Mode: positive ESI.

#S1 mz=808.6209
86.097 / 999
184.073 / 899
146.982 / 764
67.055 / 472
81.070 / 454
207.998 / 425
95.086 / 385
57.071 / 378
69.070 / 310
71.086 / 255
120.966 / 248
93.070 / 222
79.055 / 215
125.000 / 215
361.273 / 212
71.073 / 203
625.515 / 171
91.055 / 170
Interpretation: Ion formula probably C47H87NO7P+. This spectrum alone may not be enough to confirm it. Elutes at 330 s.

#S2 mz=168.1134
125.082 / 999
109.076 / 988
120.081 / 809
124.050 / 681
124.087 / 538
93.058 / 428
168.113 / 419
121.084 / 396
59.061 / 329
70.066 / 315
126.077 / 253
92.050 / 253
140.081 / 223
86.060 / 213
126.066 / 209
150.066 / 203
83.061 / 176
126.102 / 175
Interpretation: Losses from the precursor: C2H4 to 140.081, C2H2O to 126.102, C3H6 to 126.066. Ion formula C8H14N3O+; adduct and structure open. Another ion of the same compound would help confirm this. Elutes at 336 s.

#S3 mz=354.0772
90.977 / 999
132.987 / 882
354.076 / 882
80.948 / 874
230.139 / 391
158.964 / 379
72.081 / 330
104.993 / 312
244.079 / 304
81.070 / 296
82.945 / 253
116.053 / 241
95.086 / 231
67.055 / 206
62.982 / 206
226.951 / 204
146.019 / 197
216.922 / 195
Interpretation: Fragments with one fitting formula: 95.086 C7H11+, 81.070 C6H9+, 72.081 C4H10N+, 67.055 C5H7+. Elutes at 336 s.

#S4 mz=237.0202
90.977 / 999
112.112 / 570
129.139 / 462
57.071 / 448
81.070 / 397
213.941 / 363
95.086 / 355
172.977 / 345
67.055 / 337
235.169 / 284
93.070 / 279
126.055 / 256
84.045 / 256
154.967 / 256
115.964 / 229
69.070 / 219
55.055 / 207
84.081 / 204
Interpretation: Fragments with one fitting formula: 67.055 C5H7+. Elutes at 350 s.

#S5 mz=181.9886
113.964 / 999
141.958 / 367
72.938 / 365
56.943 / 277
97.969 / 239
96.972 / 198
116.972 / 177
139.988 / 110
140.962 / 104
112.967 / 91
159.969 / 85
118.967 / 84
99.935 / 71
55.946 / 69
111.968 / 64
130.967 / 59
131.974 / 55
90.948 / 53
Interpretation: Reads as inorganic or metal-containing ion. Elutes at 351 s.

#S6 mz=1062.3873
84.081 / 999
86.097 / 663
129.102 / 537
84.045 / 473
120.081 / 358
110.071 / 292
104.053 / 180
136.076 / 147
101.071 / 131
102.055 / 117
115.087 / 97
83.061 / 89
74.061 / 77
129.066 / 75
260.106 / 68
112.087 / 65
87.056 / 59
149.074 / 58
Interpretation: Fragments with one fitting formula: 136.076 C8H10NO+, 129.102 C6H13N2O+, 120.081 C8H10N+, 110.071 C5H8N3+, 101.071 C4H9N2O+, 86.097 C5H12N+, 84.081 C5H10N+, 84.045 C4H6NO+. Elutes at 364 s.

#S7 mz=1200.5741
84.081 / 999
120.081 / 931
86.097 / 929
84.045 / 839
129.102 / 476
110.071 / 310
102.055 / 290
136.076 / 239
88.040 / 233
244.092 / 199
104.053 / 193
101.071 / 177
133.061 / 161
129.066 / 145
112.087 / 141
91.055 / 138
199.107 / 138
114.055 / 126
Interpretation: Fragments with one fitting formula: 136.076 C8H10NO+, 129.102 C6H13N2O+, 120.081 C8H10N+, 110.071 C5H8N3+, 102.055 C4H8NO2+, 86.097 C5H12N+, 84.081 C5H10N+, 84.045 C4H6NO+. Elutes at 365 s.

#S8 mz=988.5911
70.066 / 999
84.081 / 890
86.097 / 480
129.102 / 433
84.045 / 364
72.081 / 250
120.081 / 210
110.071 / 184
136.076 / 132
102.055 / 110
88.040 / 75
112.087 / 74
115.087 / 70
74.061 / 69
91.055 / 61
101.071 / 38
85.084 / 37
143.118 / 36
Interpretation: Fragments with one fitting formula: 129.102 C6H13N2O+, 120.081 C8H10N+, 110.071 C5H8N3+, 86.097 C5H12N+, 84.081 C5H10N+, 84.045 C4H6NO+, 72.081 C4H10N+, 70.066 C4H8N+. Elutes at 374 s.

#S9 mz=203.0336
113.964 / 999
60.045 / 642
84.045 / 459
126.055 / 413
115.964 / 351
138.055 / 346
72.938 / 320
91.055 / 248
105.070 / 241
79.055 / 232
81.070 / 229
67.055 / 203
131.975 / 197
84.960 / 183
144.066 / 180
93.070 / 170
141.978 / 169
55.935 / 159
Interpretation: Fragments with one fitting formula: 126.055 C6H8NO2+, 91.055 C7H7+, 84.045 C4H6NO+, 79.055 C6H7+. Elutes at 384 s.

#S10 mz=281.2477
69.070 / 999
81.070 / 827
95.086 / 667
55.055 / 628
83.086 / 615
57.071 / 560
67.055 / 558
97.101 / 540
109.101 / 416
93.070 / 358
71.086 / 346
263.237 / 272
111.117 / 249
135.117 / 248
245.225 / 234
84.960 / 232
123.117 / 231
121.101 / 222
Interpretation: Losses from the precursor: H2O to 263.237. Ion formula C18H33O2+; adduct and structure open. Elutes at 419 s.

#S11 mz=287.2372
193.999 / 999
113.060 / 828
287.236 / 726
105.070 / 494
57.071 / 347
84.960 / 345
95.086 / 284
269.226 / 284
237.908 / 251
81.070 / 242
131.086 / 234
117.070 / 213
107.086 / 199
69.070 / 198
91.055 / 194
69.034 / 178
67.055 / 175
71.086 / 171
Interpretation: Ion formula C20H31O+; adduct and structure open. Elutes at 450 s.

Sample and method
Acquired on: Q Exactive Plus
Run type: blank
Method: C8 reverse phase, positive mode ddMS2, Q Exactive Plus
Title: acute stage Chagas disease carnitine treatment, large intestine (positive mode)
